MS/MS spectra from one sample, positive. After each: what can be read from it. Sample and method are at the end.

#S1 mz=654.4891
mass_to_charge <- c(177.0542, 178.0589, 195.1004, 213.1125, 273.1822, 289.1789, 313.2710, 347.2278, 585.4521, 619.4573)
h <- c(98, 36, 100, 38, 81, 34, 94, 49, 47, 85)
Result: Best ion formula, uncertain: C37H68NO8+. This scan alone may not settle the call. RT = 14.8 min.
Annotated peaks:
619.4573 C37H63O7+
313.2710 C19H37O3+
289.1789 C18H25O3+
273.1822 C18H25O2+
213.1125 C14H15NO+•
195.1004 C11H15O3+
177.0542 C10H9O3+

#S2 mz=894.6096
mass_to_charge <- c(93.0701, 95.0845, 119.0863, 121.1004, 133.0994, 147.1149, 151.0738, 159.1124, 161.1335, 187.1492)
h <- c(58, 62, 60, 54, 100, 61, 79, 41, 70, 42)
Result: Fragments with one fitting formula: 95.0845 C7H11+, 93.0701 C7H9+. No confident formula. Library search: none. RT = 14.8 min

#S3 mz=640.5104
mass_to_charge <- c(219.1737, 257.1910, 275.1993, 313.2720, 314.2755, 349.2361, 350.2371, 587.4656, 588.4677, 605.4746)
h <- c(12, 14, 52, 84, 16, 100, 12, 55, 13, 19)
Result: Best ion formula, uncertain: C37H70NO7+. RT = 14.8 min.
Annotated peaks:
605.4746 C37H65O6+
587.4656 C37H63O5+
349.2361 C21H33O4+
313.2720 C19H37O3+
275.1993 C18H27O2+
219.1737 C15H23O+

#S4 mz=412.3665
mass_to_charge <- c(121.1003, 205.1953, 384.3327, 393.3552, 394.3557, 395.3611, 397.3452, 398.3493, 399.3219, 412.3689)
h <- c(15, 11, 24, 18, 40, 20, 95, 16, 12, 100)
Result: Losses from the precursor: H2O to 394.3557. No confident formula. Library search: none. RT = 14.9 min

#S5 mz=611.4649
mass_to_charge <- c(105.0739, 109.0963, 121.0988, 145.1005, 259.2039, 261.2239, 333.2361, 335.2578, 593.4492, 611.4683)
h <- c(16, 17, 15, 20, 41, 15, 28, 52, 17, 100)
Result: Fragments with one fitting formula: 145.1005 C11H13+. No confident formula. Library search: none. RT = 14.9 min

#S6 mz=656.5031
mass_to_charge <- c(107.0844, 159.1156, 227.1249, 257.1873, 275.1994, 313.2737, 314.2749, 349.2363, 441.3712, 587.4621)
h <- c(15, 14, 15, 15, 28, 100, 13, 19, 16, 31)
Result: Best ion formula, uncertain: C37H70NO8+. This scan alone may not settle the call. RT = 14.9 min.
Annotated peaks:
349.2363 C21H33O4+
313.2737 C19H37O3+
275.1994 C18H27O2+
257.1873 C18H25O+
159.1156 C12H15+
107.0844 C8H11+

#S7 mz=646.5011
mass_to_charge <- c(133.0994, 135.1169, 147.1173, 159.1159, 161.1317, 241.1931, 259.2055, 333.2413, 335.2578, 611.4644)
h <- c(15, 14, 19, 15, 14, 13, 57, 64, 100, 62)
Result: Best ion formula, uncertain: C39H68NO6+. RT = 14.9 min.
Annotated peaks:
611.4644 C39H63O5+
335.2578 C21H35O3+
333.2413 C21H33O3+
259.2055 C18H27O+
241.1931 C18H25+
159.1159 C12H15+
135.1169 C10H15+

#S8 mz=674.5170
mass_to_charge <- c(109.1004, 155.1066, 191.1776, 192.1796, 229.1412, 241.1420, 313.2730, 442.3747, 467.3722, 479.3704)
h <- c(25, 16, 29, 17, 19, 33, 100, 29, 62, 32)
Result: Fragments with one fitting formula: 155.1066 C9H15O2+, 109.1004 C8H13+. No confident formula. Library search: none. RT = 14.9 min

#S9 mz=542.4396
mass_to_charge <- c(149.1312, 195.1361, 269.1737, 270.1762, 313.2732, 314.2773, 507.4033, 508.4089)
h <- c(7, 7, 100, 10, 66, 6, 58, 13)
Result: Best ion formula, uncertain: C31H60NO6+. RT = 15.0 min.
Annotated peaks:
507.4033 C31H55O5+
313.2732 C19H37O3+
269.1737 C15H25O4+
195.1361 C12H19O2+

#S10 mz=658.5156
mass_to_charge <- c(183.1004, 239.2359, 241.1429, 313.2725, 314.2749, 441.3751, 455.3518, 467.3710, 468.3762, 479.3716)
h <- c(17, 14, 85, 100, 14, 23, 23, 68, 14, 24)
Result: No confident formula. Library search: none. RT = 15.0 min

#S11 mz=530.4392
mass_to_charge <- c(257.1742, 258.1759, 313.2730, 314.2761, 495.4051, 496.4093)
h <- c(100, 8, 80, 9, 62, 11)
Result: Best ion formula, uncertain: C30H60NO6+. RT = 15.0 min.
Annotated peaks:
313.2730 C19H37O3+
257.1742 C14H25O4+

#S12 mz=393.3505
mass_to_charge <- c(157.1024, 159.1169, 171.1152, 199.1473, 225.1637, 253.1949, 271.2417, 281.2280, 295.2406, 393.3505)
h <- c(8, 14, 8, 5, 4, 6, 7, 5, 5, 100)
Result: Best ion formula, uncertain: C29H45+. RT = 15.0 min.
Annotated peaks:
393.3505 C29H45+ (precursor)
295.2406 C22H31+
271.2417 C20H31+
253.1949 C19H25+
225.1637 C17H21+
199.1473 C15H19+
171.1152 C13H15+
159.1169 C12H15+

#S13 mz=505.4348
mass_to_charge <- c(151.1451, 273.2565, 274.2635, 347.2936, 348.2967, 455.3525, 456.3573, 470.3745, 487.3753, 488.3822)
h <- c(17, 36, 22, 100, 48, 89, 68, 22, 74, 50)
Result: Best ion formula, uncertain: C31H57N2O3+. This ion alone may not settle the call. Some main peaks are unassigned, so the spectrum may be mixed. RT = 15.0 min

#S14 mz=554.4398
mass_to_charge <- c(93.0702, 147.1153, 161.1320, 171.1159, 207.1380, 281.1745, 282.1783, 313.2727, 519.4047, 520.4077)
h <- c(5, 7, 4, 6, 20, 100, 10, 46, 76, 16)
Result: Best ion formula, uncertain: C32H60NO6+. RT = 15.0 min.
Annotated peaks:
519.4047 C32H55O5+
313.2727 C19H37O3+
281.1745 C16H25O4+
207.1380 C13H19O2+
171.1159 C13H15+
147.1153 C11H15+
93.0702 C7H9+

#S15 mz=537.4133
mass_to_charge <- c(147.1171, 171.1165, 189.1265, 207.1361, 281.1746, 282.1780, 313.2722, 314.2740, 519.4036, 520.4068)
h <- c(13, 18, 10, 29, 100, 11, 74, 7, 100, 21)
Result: Best ion formula, uncertain: C32H57O6+. RT = 15.1 min.
Annotated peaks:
519.4036 C32H55O5+
313.2722 C19H37O3+
281.1746 C16H25O4+
207.1361 C13H19O2+
189.1265 C13H17O+
171.1165 C13H15+

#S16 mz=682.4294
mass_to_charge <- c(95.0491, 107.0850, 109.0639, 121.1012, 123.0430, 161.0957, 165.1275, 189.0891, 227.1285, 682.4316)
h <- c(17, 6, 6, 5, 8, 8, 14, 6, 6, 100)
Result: Fragments with one fitting formula: 165.1275 C11H17O+, 107.0850 C8H11+, 95.0491 C6H7O+. No confident formula. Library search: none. RT = 15.1 min

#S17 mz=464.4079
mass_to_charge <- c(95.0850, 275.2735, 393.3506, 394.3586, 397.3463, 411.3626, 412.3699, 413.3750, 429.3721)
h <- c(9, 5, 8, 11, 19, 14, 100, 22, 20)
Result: C29H54NO3+; most likely C29H50O3 as [M+NH4]+. No structure assigned. Class: Steroids and steroid derivatives. RT = 15.1 min.
Annotated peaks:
429.3721 C29H49O2+
412.3699 C29H48O+•
397.3463 C28H45O+
394.3586 C29H46+•
393.3506 C29H45+
275.2735 C20H35+
95.0850 C7H11+

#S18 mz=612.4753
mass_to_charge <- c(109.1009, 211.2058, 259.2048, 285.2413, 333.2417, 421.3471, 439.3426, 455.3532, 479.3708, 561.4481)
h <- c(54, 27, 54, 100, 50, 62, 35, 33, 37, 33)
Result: Fragments with one fitting formula: 109.1009 C8H13+. No confident formula. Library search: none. RT = 15.1 min

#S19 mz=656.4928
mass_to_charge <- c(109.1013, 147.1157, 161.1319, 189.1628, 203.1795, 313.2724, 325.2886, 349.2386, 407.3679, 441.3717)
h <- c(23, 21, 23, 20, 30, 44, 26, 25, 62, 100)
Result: Fragments with one fitting formula: 147.1157 C11H15+, 109.1013 C8H13+. No confident formula. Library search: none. RT = 15.2 min

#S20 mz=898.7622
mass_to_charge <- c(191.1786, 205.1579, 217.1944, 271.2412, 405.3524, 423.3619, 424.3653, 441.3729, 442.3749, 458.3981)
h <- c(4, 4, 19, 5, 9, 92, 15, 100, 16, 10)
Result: Best ion formula, uncertain: C60H100NO4+. This ion alone may not settle the call. RT = 15.2 min.
Annotated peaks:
458.3981 C30H52NO2+
441.3729 C30H49O2+
423.3619 C30H47O+
271.2412 C20H31+
217.1944 C16H25+
205.1579 C14H21O+
191.1786 C14H23+

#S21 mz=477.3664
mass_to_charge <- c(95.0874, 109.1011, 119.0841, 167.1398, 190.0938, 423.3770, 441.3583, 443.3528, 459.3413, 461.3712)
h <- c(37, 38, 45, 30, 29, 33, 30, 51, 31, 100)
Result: Fragments with one fitting formula: 119.0841 C9H11+, 109.1011 C8H13+. No confident formula. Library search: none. RT = 15.2 min

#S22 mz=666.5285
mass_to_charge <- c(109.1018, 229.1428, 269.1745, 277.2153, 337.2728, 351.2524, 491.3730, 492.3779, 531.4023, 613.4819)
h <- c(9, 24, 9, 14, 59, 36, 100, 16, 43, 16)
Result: Best ion formula, uncertain: C39H72NO7+. RT = 15.2 min.
Annotated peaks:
613.4819 C39H65O5+
491.3730 C30H51O5+
351.2524 C21H35O4+
337.2728 C21H37O3+
277.2153 C18H29O2+
269.1745 C15H25O4+
229.1428 C12H21O4+

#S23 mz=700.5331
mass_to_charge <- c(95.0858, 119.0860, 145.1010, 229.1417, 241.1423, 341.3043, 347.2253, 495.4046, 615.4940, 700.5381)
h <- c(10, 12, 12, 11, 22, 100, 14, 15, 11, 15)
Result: Best ion formula, uncertain: C39H74NO9+. RT = 15.2 min.
Annotated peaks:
700.5381 C39H74NO9+ (precursor)
495.4046 C30H55O5+
341.3043 C21H41O3+
241.1423 C13H21O4+
229.1417 C12H21O4+
145.1010 C11H13+
95.0858 C7H11+

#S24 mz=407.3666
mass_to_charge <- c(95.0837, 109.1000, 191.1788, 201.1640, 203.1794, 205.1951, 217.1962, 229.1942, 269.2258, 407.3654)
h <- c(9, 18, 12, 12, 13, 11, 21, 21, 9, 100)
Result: C30H47+; most likely C30H50O2 as [M+H-2H2O]+. No structure assigned. This scan alone may not settle the call. RT = 15.2 min.
Annotated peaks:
407.3654 C30H47+ (precursor)
269.2258 C20H29+
229.1942 C17H25+
205.1951 C15H25+
203.1794 C15H23+
191.1788 C14H23+
109.1000 C8H13+

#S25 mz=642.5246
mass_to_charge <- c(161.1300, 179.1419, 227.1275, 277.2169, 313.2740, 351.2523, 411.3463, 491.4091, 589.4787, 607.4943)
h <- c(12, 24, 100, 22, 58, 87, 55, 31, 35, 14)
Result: Best ion formula, uncertain: C35H73NNaO7+. RT = 15.4 min.
Annotated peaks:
351.2523 C21H35O4+
227.1275 C12H19O4+
179.1419 C12H19O+

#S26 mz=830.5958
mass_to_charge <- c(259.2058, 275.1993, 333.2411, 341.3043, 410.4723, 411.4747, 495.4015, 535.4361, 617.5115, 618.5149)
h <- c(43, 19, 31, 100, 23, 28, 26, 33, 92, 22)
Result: No confident formula. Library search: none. RT = 15.4 min

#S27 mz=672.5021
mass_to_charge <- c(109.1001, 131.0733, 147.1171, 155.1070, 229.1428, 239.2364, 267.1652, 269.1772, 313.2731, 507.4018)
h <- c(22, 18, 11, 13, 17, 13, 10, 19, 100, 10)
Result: Best ion formula, uncertain: C37H70NO9+. RT = 15.4 min.
Annotated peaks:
507.4018 C31H55O5+
313.2731 C19H37O3+
269.1772 C18H23NO+•
239.2364 C16H31O+
229.1428 C12H21O4+
109.1001 C8H13+

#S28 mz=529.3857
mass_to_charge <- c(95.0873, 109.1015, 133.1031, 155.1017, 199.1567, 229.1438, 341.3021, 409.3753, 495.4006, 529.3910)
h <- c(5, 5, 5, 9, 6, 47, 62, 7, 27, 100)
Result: Fragments with one fitting formula: 109.1015 C8H13+. No confident formula. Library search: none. RT = 15.4 min

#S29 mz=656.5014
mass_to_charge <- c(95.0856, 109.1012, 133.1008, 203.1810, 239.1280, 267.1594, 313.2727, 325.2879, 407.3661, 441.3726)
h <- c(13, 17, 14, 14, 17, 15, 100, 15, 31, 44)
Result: Fragments with one fitting formula: 109.1012 C8H13+, 95.0856 C7H11+. No confident formula. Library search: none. RT = 15.4 min

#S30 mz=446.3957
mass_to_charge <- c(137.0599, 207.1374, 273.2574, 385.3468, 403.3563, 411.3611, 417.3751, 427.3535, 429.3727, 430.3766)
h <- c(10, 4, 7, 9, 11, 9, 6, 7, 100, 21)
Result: Best ion formula, uncertain: C29H52NO2+. This scan alone may not settle the call. RT = 15.4 min.
Annotated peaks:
429.3727 C29H49O2+
411.3611 C29H47O+
403.3563 C27H47O2+
385.3468 C27H45O+
273.2574 C20H33+
207.1374 C13H19O2+
137.0599 C8H9O2+

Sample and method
Species: Euphorbia lathyris
Acquired on: Maxis II q-TOF
Preparation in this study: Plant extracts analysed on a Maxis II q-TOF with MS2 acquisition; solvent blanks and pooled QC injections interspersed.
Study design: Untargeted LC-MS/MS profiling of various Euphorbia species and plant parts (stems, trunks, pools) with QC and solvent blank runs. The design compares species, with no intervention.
Project: Various plant parts
